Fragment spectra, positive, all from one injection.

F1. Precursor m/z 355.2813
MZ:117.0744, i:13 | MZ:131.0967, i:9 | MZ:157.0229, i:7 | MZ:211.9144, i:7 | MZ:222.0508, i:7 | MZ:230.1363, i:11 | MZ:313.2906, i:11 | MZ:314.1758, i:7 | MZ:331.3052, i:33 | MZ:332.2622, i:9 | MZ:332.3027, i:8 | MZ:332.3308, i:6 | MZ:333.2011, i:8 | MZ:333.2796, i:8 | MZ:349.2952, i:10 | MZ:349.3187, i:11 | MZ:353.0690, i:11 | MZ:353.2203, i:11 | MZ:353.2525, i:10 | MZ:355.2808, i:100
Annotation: Tentative composition C21H39O4+. This scan alone may not settle the call. Retention 6.9 min.

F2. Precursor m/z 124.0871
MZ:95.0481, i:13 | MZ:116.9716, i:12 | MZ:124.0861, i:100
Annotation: Tentative composition C6H10N3+. Possibly formed in the source. Confidence 0.77. Retention 7.1 min.

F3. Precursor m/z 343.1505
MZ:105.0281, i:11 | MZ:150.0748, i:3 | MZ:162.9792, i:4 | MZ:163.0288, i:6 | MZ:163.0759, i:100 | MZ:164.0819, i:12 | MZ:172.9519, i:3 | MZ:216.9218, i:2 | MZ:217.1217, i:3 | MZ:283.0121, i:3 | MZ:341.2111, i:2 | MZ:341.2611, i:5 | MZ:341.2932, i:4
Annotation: [M+H]+ of C20H22O5; probably Di(propylene glycol) dibenzoate, CC(COCC(C)OC(=O)c1ccccc1)OC(=O)c1ccccc1 or a near isomer. This scan alone may not settle the call. Confidence 0.79. Retention 7.1 min.
Chance of each structure for C20H22O5 [M+H]+: Di(propylene glycol) dibenzoate, CC(COCC(C)OC(=O)c1ccccc1)OC(=O)c1ccccc1 (0.39); 2-(2-benzoyloxypropoxy)propyl benzoate, CC(COC(=O)c1ccccc1)OCC(C)OC(=O)c1ccccc1 (0.09); 3-(3-benzoyloxypropoxy)propyl benzoate, O=C(OCCCOCCCOC(=O)c1ccccc1)c1ccccc1 (0.08); 2-(1-benzoyloxypropan-2-yloxy)propyl benzoate, CC(COC(=O)c1ccccc1)OC(C)COC(=O)c1ccccc1 (0.07); not listed (0.37)
Annotated peaks: 163.0759: C10H11O2+

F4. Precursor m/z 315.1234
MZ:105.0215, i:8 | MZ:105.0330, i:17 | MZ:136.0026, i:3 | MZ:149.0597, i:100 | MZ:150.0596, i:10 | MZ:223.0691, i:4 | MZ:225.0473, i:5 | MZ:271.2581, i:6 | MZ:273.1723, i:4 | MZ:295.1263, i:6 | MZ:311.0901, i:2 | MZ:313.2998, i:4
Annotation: [M+H]+ of C18H18O5, probably Diethylene glycol dibenzoate, O=C(OCCOCCOC(=O)c1ccccc1)c1ccccc1. Confidence 0.86. Retention 7.0 min.
Chance of each structure for C18H18O5 [M+H]+: Diethylene glycol dibenzoate, O=C(OCCOCCOC(=O)c1ccccc1)c1ccccc1 (0.86); not listed (0.14)
Annotated peaks: 149.0597: C9H9O2+ (*CCOC(=O)c1ccccc1); 105.0330: C7H5O+ benzoyl

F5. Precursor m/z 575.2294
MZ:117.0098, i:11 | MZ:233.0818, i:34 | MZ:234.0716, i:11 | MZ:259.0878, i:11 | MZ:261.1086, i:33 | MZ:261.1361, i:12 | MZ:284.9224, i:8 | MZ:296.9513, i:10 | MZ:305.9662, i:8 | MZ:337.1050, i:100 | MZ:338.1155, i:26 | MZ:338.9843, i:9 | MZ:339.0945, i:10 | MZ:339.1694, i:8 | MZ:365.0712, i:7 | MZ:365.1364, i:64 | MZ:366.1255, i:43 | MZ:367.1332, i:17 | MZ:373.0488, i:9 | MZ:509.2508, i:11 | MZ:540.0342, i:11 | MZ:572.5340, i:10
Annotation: Tentative composition C31H36NaO9+. This scan alone may not settle the call. Confidence 0.62. Retention 6.9 min.
Annotated peaks: 339.1694: C23H24NaO+; 261.1361: C12H21O6+; 261.1086: C13H18NaO4+; 233.0818: C13H13O4+

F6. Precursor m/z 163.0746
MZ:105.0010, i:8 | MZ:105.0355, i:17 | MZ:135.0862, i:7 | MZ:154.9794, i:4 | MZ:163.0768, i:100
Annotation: Ion formula C10H11O2+; adduct and structure open. This scan alone may not settle the call. Retention 6.6 min.

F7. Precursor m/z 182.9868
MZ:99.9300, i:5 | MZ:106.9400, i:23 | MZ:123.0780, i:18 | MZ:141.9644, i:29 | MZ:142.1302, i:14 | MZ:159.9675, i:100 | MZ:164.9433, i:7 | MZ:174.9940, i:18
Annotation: Likely inorganic or metal-containing ion. This scan alone may not settle the call. Confidence 0.70. Retention 6.7 min.

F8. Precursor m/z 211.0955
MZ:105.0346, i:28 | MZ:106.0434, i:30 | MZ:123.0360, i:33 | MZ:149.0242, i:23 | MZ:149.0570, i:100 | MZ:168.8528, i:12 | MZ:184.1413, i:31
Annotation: Tentative composition C11H15O4+. Some main peaks are unassigned, so the spectrum may be mixed. Retention 6.6 min.

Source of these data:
Instrument: maXis
Sample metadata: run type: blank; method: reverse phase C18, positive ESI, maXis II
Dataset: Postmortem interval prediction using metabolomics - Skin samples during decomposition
